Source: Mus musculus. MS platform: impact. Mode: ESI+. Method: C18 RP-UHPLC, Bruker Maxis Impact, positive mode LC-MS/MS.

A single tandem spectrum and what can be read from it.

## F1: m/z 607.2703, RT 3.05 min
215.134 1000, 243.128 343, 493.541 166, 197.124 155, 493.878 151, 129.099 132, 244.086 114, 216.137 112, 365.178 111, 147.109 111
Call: Tentative composition C25H40N6NaO10+. This ion alone may not settle the call. Estimated probability 0.54.
Peak assignments: 197.124: C5H17N4O4+ | 243.128: C6H19N4O6+
